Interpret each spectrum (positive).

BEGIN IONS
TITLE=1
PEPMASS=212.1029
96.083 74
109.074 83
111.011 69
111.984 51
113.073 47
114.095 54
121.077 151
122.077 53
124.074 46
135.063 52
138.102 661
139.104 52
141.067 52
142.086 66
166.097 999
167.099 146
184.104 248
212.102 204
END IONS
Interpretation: C9H14N3O3+; most likely C9H13N3O3 as [M+H]+. No structure assigned. This scan alone may not settle the call. Eluted at 41 s.
Peak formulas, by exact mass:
- m/z 121.077 C7H9N2+ (C2H5NO3 lost)
- m/z 138.102 C7H12N3+ (C2H2O3 lost)
- m/z 142.086 C7H12NO2+ (C2H2N2O lost)
- m/z 166.097 C8H12N3O+ (CH2O2 lost)
- m/z 212.102 C9H14N3O3+ precursor

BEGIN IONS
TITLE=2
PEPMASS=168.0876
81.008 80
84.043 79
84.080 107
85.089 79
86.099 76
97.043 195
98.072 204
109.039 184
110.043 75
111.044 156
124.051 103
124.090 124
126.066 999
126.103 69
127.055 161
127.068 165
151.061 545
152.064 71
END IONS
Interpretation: Ion formula probably C6H10N5O+. The call may need more than this one scan. Eluted at 43 s.
Peak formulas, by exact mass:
- m/z 81.008 C3HN2O+ (C3H9N3 lost)
- m/z 109.039 C5H5N2O+ (CH5N3 lost)
- m/z 124.051 C5H6N3O+ (CH4N2 lost)
- m/z 126.066 C5H8N3O+ (CH2N2 lost)
- m/z 151.061 C6H7N4O+ (NH3 lost)

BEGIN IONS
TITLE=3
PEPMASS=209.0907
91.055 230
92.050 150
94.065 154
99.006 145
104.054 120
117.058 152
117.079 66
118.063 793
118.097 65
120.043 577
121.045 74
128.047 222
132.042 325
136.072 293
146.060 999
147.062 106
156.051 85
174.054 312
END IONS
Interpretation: Neutral losses: H2O + NH3 to 174.054. Fragments with one fitting formula: 118.097 C4H12N3O+, 94.065 C6H8N+. Eluted at 53 s.

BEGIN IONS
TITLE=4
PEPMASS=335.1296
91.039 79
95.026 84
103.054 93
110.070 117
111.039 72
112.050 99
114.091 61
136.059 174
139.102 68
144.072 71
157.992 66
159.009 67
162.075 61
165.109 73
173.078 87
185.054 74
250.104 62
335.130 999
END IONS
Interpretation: Neutral losses: C6H10O5 to 173.078. Fragments with one fitting formula: 112.050 C4H6N3O+, 110.070 C5H8N3+, 103.054 C8H7+, 91.039 C3H7O3+. Eluted at 60 s.

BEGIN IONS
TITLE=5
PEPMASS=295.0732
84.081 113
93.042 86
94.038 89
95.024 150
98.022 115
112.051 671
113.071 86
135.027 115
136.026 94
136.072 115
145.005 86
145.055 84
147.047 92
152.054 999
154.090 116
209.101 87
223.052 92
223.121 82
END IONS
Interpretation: Fragments with one fitting formula: 113.071 C5H9N2O+, 95.024 C4H3N2O+, 84.081 C5H10N+. Eluted at 63 s.

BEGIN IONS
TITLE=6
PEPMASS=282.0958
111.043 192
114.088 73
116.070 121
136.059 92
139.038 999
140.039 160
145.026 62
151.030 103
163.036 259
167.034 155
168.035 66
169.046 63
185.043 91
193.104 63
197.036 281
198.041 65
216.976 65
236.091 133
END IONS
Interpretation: Neutral losses: CH2O2 to 236.091. Fragments with one fitting formula: 116.070 C5H10NO2+. Eluted at 68 s.

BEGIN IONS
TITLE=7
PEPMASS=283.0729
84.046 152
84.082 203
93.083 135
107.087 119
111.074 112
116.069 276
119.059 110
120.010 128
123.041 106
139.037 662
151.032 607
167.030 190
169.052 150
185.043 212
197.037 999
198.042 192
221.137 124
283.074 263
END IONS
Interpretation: Neutral losses: C5H8O4 to 151.032. Eluted at 69 s.

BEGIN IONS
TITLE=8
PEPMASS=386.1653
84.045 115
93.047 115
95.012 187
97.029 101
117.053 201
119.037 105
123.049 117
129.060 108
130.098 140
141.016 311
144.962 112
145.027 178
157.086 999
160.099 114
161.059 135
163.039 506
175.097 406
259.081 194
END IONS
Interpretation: Ion formula probably C14H28NO11+. Eluted at 74 s.
Peak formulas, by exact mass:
- m/z 95.012 C5H3O2+
- m/z 97.029 C5H5O2+
- m/z 157.086 C8H13O3+
- m/z 161.059 C10H9O2+
- m/z 163.039 C9H7O3+
- m/z 175.097 C8H15O4+
- m/z 259.081 C11H15O7+

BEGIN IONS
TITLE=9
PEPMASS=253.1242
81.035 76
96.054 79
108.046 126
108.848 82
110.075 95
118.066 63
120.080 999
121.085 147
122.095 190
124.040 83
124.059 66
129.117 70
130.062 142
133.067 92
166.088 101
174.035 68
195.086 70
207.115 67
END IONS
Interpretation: Not annotated. Eluted at 94 s.

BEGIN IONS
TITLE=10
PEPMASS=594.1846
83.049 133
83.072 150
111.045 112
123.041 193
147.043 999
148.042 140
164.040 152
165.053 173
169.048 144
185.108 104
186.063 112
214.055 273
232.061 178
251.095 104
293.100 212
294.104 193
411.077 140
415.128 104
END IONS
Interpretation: Not annotated. Eluted at 98 s.

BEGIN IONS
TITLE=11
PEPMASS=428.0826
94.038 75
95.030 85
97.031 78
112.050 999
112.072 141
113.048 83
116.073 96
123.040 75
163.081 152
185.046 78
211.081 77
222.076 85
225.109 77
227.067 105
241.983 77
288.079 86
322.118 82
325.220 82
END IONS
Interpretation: Fragments with one fitting formula: 112.050 C4H6N3O+. Eluted at 101 s.

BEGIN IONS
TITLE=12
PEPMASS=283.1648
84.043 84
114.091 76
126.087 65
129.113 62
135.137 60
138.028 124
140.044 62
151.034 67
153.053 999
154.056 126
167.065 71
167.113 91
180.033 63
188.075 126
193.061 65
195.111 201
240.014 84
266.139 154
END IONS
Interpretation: Ion formula probably C14H23N2O4+. Eluted at 105 s.

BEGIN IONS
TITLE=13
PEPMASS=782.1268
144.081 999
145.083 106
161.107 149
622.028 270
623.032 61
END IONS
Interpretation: Fragments with one fitting formula: 161.107 C10H13N2+, 144.081 C10H10N+. Eluted at 135 s.

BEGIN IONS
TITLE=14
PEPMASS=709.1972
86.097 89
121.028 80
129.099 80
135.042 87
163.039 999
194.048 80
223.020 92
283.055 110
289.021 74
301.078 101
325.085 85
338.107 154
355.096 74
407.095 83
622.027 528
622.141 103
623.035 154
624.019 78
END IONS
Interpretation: Ion formula probably C32H37O18+. Eluted at 154 s.
Peak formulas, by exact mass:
- m/z 121.028 C7H5O2+
- m/z 163.039 C9H7O3+
- m/z 325.085 C22H13O3+
- m/z 338.107 C27H14+•
- m/z 355.096 C23H15O4+
- m/z 407.095 C19H19O10+

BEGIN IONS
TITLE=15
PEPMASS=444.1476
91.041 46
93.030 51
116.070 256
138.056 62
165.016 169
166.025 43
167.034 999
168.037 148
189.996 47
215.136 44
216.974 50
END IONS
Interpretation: Fragments with one fitting formula: 138.056 C7H8NO2+, 116.070 C5H10NO2+. Eluted at 166 s.

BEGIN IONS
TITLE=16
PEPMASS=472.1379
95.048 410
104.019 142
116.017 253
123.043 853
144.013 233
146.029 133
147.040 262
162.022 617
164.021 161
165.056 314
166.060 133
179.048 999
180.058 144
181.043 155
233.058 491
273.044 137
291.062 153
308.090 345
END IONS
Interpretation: C19H26N3O9S+; most likely C19H25N3O9S as [M+H]+. No structure assigned. Eluted at 173 s.
Chance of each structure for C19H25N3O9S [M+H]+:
- NC(CCC(=O)NC(CSC(CC(=O)O)c1ccc(O)cc1)C(=O)NCC(=O)O)C(=O)O (in silico) (0.08)
- NC(CCC(=O)NC(CSC(CC(=O)O)c1ccccc1O)C(=O)NCC(=O)O)C(=O)O (in silico) (0.04)
- something else (0.88)
Peak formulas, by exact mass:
- m/z 95.048 C6H7O+
- m/z 123.043 C7H7O2+
- m/z 147.040 C4H7N2O4+
- m/z 162.022 C5H8NO3S+
- m/z 164.021 C7H4N2O3+•
- m/z 180.058 C8H10N3S+
- m/z 181.043 C8H9N2OS+
- m/z 273.044 C14H11NO3S+•
- m/z 291.062 C13H11N2O6+

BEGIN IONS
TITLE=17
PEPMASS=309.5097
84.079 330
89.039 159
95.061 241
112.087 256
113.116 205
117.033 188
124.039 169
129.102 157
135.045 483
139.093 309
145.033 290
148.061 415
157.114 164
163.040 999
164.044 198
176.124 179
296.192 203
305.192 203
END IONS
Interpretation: Fragments with one fitting formula: 95.061 C5H7N2+, 89.039 C7H5+. Eluted at 207 s.

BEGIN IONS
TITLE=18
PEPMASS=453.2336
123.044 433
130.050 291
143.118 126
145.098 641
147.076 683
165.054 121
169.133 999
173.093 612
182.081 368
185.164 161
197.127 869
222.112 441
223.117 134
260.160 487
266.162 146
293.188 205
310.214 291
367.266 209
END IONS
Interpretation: Fragments with one fitting formula: 169.133 C9H17N2O+, 147.076 C5H11N2O3+, 130.050 C5H8NO3+, 123.044 C7H7O2+. Eluted at 224 s.

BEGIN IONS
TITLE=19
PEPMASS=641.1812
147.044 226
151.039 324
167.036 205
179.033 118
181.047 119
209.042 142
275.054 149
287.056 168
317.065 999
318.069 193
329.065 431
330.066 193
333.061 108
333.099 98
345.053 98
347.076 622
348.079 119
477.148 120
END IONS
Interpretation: No confident match or formula. Eluted at 232 s.

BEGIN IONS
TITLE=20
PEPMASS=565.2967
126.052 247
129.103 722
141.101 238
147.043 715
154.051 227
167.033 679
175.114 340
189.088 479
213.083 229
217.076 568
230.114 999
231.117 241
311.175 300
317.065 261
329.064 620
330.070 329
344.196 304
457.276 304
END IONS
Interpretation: Fragments with one fitting formula: 129.103 C6H13N2O+. Eluted at 250 s.

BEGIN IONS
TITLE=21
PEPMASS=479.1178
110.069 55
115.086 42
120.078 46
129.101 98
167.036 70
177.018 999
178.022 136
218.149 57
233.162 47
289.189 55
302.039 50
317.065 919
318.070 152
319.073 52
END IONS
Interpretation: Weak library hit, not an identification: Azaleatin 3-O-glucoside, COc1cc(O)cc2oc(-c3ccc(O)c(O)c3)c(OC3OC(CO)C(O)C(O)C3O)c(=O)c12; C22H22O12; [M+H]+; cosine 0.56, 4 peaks. Neutral losses: C6H10O5 to 317.065. Eluted at 254 s.

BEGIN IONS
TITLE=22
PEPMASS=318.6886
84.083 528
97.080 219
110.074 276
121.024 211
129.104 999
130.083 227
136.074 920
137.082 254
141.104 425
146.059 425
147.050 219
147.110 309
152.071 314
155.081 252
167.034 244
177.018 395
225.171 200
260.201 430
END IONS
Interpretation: No confident match or formula. Eluted at 255 s.

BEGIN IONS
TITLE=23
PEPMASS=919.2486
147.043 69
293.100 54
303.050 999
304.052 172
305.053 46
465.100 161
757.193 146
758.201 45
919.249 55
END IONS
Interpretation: Tentatively Delphinidin-3-coumaroyl rutinoside-5-glucoside, CC1OC(OCC2OC(Oc3cc4c(OC5OC(CO)C(O)C(O)C5O)cc(O)cc4[o+]c3-c3cc(O)c(O)c(O)c3)C(O)C(O)C2O)C(O)C(O)C1OC(=O)C=Cc1ccc(O)cc1 or a related isomer (C42H47O23, [M]+). Eluted at 264 s.
Chance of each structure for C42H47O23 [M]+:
- Delphinidin-3-coumaroyl rutinoside-5-glucoside, CC1OC(OCC2OC(Oc3cc4c(OC5OC(CO)C(O)C(O)C5O)cc(O)cc4[o+]c3-c3cc(O)c(O)c(O)c3)C(O)C(O)C2O)C(O)C(O)C1OC(=O)C=Cc1ccc(O)cc1 (0.53)
- CC1OC(OCC2OC(Oc3cc4c(OC5OC(CO)C(O)C(O)C5O)cc(O)cc4[o+]c3-c3cc(O)c(O)c(O)c3)C(O)C(O)C2O)C(O)C(OC(=O)C=Cc2ccc(O)cc2)C1O (0.04)
- something else (0.43)
Peak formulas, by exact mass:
- m/z 147.043 C9H7O2+
- m/z 303.050 C15H11O7+
- m/z 465.100 C21H21O12+
- m/z 757.193 C36H37O18+
- m/z 919.249 C42H47O23+ precursor

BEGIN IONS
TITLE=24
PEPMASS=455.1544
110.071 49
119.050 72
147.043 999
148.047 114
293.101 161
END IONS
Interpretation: Ion formula probably C21H27O11+. Eluted at 266 s.
Chance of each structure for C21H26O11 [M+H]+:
- O=C(C=Cc1ccc(O)cc1)OC1C(O)C=CC(OC2OC(CO)C(O)C(O)C2O)C1O (in silico) (0.13)
- something else (0.87)
Peak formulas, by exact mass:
- m/z 119.050 C8H7O+
- m/z 147.043 C9H7O2+
- m/z 293.101 C15H17O6+

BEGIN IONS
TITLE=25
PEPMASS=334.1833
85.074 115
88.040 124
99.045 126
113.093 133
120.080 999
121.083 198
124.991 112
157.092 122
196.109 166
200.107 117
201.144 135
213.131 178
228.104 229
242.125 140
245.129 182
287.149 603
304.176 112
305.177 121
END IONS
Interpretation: Fragments with one fitting formula: 120.080 C8H10N+, 99.045 C5H7O2+, 88.040 C3H6NO2+. Eluted at 278 s.

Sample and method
Species: Solanum tuberosum
Mass spectrometer: maXis Impact
Treatment: Steamed
Material: potato tuber
Strain: Purple Majesty
Flesh color: Purple
Method: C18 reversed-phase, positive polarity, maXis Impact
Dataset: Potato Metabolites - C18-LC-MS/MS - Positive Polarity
